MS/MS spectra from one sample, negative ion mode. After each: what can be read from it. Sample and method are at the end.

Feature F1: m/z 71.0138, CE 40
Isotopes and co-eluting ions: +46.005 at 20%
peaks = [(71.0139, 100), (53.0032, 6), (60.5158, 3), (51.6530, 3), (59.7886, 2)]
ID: The ion is C3H3O2-. A better scan would help confirm this. Retention time: 4.5 min.

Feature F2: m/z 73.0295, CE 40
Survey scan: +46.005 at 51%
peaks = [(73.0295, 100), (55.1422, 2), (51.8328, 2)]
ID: Ion formula probably C3H5O2-. Another ion of the same compound would help confirm this. Retention time: 4.6 min.

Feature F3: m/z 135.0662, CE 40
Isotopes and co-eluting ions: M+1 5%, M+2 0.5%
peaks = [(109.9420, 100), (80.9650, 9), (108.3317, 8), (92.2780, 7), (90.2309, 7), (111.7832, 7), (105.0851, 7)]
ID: Ion formula probably C5H11O4-. Some main peaks are unassigned, so the spectrum may be mixed. Retention time: 4.5 min.

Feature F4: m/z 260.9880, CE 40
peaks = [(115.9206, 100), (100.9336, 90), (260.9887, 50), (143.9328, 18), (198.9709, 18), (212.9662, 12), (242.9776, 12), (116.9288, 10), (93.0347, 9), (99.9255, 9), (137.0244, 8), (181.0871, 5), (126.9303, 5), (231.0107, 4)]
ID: Likely inorganic or metal-containing ion. Retention time: 4.5 min.

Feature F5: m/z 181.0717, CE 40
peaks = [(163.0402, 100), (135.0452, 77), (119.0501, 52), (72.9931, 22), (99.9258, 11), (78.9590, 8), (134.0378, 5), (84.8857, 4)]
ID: Ion formula probably C6H13O6-. Some main peaks are unassigned, so the spectrum may be mixed. The spectrum may be mixed. Retention time: 4.5 min.

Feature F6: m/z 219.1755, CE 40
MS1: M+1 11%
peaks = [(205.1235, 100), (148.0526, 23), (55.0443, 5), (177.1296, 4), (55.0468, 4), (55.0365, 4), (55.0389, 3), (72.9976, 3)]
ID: Ion formula probably C15H23O-. Some main peaks are unassigned, so the spectrum may be mixed. Retention time: 4.6 min.

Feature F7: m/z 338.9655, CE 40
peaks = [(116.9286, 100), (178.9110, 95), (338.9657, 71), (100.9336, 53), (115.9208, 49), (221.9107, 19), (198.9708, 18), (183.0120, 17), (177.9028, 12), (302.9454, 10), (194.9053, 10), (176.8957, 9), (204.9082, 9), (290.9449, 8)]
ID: Likely inorganic or metal-containing ion. Retention time: 4.6 min.

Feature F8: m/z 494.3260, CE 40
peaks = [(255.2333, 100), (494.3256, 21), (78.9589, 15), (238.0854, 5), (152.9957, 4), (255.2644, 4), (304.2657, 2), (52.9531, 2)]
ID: C24H49NO7P-; most likely C24H50NO7P as [M-H]-. No structure assigned. Likely class: Glycerophospholipids. Retention time: 4.5 min.
Peak assignments: 78.9589 O3P-; 152.9957 C3H6O5P-; 238.0854 C8H17NO5P-; 255.2333 C16H31O2-; 494.3256 precursor

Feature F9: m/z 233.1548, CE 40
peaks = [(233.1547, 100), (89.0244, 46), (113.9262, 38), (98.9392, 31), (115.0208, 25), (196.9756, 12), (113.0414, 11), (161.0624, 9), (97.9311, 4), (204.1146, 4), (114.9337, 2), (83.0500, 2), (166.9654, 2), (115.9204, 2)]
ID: Ion formula probably C15H21O2-. The spectrum may be mixed. Retention time: 4.6 min.

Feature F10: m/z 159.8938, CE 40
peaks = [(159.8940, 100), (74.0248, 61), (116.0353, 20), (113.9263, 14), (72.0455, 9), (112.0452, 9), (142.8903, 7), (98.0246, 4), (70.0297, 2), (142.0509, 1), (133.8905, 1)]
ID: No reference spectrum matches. No confident formula. The spectrum may be mixed. Retention time: 4.6 min.

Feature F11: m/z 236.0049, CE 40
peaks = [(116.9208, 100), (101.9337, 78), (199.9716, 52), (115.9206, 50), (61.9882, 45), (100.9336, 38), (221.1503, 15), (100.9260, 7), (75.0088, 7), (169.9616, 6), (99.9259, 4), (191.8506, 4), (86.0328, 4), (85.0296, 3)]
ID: Likely inorganic or metal-containing ion. The spectrum may be mixed. Retention time: 4.5 min.

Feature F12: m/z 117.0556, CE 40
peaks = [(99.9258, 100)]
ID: Ion formula probably C5H9O3-. The spectrum may be mixed. Retention time: 4.5 min.

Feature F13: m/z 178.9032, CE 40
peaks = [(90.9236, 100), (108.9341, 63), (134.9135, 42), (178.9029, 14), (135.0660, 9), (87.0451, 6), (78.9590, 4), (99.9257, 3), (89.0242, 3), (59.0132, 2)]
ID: Likely inorganic or metal-containing ion. Retention time: 4.6 min.

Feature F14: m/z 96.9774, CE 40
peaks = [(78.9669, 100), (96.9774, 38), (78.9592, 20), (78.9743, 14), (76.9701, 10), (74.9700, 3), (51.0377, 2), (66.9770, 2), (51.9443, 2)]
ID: Likely inorganic or metal-containing ion. The spectrum may be mixed. Retention time: 4.5 min.

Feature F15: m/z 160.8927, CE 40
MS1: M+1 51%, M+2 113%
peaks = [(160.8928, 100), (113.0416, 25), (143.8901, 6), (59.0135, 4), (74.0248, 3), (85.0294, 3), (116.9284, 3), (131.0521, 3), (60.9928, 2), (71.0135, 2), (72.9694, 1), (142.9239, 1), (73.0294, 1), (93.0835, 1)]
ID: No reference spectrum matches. No confident formula. Retention time: 4.5 min.

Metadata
Acquired on: Thermo Q Exactive HF-X Orbitrap
Preparation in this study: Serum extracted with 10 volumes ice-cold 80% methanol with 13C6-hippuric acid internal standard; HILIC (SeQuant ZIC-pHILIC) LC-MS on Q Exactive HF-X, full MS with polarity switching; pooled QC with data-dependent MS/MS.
Method: negative ion data-dependent MS/MS
Run type: pooled QC
Sample: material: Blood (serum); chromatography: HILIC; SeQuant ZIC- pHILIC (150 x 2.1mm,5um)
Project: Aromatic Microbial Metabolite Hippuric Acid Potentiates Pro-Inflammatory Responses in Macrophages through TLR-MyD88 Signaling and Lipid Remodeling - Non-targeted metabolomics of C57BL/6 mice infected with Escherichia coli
